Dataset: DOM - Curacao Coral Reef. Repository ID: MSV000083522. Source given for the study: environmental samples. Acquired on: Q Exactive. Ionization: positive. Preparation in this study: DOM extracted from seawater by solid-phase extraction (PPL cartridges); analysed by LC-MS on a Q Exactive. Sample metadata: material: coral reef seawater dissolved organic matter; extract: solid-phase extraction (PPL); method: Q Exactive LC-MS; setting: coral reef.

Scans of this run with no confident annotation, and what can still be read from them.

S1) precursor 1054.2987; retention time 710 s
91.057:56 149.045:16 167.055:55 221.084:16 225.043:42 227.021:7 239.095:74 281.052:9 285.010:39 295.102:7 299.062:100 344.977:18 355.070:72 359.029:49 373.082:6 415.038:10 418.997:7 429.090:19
Reads as siloxane background ion.

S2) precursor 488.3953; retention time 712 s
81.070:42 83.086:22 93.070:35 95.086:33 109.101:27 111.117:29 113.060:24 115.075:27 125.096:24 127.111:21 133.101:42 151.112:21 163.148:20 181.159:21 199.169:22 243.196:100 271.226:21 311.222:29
Likely formula C27H50O6 ([M+NH4]+, ion C27H54NO6+). A better scan would help confirm this.
Fragment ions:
81.070 C6H9+
83.086 C6H11+
93.070 C7H9+
95.086 C7H11+
109.101 C8H13+
111.117 C8H15+
113.060 C6H9O2+
115.075 C6H11O2+
125.096 C8H13O+
127.111 C8H15O+
133.101 C10H13+
151.112 C10H15O+
163.148 C12H19+
181.159 C12H21O+
199.169 C12H23O2+
243.196 C14H27O3+

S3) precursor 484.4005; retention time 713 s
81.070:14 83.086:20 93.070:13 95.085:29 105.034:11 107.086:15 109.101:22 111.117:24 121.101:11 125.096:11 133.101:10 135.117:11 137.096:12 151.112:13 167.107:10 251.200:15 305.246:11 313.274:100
Ion formula C28H54NO5+; adduct and structure open. A better scan would help confirm this.
Fragment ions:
81.070 C6H9+
83.086 C6H11+
93.070 C7H9+
95.085 C7H11+
105.034 C7H5O+
107.086 C8H11+
109.101 C8H13+
111.117 C8H15+
121.101 C9H13+
125.096 C8H13O+
133.101 C10H13+
135.117 C10H15+
137.096 C9H13O+
151.112 C10H15O+
167.107 C10H15O2+
251.200 C16H27O2+
313.274 C19H37O3+ loss of C9H17NO2

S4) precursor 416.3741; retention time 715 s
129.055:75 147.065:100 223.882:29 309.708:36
Likely formula C24H46O4 ([M+NH4]+, ion C24H50NO4+). Likely class: Fatty Acyls.
Fragment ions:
129.055 C6H9O3+
147.065 C6H11O4+
Chance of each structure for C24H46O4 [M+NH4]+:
1-O-decyl 6-O-(6-methylheptyl) hexanedioate, CCCCCCCCCCOC(=O)CCCCC(=O)OCCCCCC(C)C (7%)
6-octadecoxy-6-oxohexanoic acid, CCCCCCCCCCCCCCCCCCOC(=O)CCCCC(=O)O (4%)
none of these (89%)

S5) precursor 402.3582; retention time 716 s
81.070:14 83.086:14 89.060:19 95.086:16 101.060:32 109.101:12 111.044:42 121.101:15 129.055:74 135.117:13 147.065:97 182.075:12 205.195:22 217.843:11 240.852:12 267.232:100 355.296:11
Ion formula C23H48NO4+; adduct and structure open. Likely class: Fatty Acyls.
Fragment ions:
81.070 C6H9+
83.086 C6H11+
95.086 C7H11+
101.060 C5H9O2+
109.101 C8H13+
111.044 C6H7O2+
121.101 C9H13+
129.055 C6H9O3+
135.117 C10H15+
147.065 C6H11O4+
205.195 C15H25+ loss of C8H23NO4

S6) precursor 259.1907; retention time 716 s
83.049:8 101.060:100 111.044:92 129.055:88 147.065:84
Likely Mono(2-ethylhexyl) adipate, CCCCC(CC)COC(=O)CCCCC(=O)O or a close isomer (C14H26O4, [M+H]+).
Fragment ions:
83.049 C5H7O+ loss of C9H20O3
101.060 C5H9O2+ loss of C9H18O2
111.044 C6H7O2+ loss of C8H20O2
129.055 C6H9O3+ loss of C8H18O
147.065 C6H11O4+ loss of C8H16
Chance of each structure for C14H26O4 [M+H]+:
Mono(2-ethylhexyl) adipate, CCCCC(CC)COC(=O)CCCCC(=O)O (25%)
Diisobutyl adipate, CC(C)COC(=O)CCCCC(=O)OCC(C)C (4%)
none of these (71%)

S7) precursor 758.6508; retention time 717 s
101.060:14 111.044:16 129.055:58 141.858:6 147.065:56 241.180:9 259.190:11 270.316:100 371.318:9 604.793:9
Likely Di(2-ethylhexyl) adipate, CCCCC(CC)COC(=O)CCCCC(=O)OCC(CC)CCCC (C22H42O4, [2M+NH4]+). Another ion of the same compound would help confirm this.
Fragment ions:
101.060 C5H9O2+
111.044 C6H7O2+
129.055 C6H9O3+
147.065 C6H11O4+
241.180 C14H25O3+ (*C(=O)CCCCC(=O)OCC(CC)CCCC)
259.190 C14H27O4+ (*OC(=O)CCCCC(=O)OCC(CC)CCCC)
270.316 C18H40N+

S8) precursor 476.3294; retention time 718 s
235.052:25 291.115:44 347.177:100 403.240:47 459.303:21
[M+NH4]+ of C28H43O3P; best candidate, uncertain: bis(2,4-ditert-butylphenyl) hydrogen phosphite, CC(C)(C)c1ccc(OP(O)Oc2ccc(C(C)(C)C)cc2C(C)(C)C)c(C(C)(C)C)c1.
Fragment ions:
235.052 C12H12O3P+
291.115 C16H20O3P+ loss of C12H27N
347.177 C20H28O3P+ loss of C8H19N
403.240 C24H36O3P+ loss of C4H11N
459.303 C28H44O3P+ loss of NH3
Chance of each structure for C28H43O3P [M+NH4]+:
bis(2,4-ditert-butylphenyl) hydrogen phosphite, CC(C)(C)c1ccc(OP(O)Oc2ccc(C(C)(C)C)cc2C(C)(C)C)c(C(C)(C)C)c1 (57%)
none of these (43%)

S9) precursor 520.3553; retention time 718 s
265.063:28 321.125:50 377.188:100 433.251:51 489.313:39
Losses from the precursor: CH5N to 489.313. Tentative formulas, best first: C30H51NO4P+ (score 0.22, explains 100%).

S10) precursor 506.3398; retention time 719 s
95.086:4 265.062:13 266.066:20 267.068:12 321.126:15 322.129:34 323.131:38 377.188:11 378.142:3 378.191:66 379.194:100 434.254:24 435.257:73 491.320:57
Ion formula probably C29H49NO4P+. A better scan would help confirm this.

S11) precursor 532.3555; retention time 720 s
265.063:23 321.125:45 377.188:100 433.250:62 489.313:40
Tentative formulas, best first: C31H51NO4P+ (score 0.35, explains 100%).

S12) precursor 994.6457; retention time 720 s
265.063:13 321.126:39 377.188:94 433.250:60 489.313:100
Likely formula C29H45O4P ([2M+NH4]+, ion C58H94NO8P2+). Likely class: Organic phosphoric acids and derivatives. Another ion of the same compound would help confirm this.
Fragment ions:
265.063 C13H14O4P+
321.126 C17H22O4P+
377.188 C21H30O4P+
433.250 C25H38O4P+
489.313 C29H46O4P+

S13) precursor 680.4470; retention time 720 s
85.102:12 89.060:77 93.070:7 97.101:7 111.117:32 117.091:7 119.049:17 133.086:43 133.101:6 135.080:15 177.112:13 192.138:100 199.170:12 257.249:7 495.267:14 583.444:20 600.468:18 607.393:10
Fragments with one fitting formula: 135.080 C9H11O+, 133.101 C10H13+, 133.086 C6H13O3+, 117.091 C6H13O2+, 111.117 C8H15+, 97.101 C7H13+, 93.070 C7H9+, 89.060 C4H9O2+, 85.102 C6H13+. Possible markers: 133.086 (polyethylene glycol unit), 89.060 (polyethylene glycol unit).

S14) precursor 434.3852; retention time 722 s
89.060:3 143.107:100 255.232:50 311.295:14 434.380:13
Ion formula probably C24H52NO5+. Another ion of the same compound would help confirm this.
Fragment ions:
143.107 C8H15O2+
434.380 precursor

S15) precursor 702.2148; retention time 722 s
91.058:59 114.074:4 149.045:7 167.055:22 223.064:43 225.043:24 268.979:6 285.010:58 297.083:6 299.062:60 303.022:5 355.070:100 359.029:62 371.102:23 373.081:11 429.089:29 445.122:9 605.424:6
Reads as siloxane background ion.
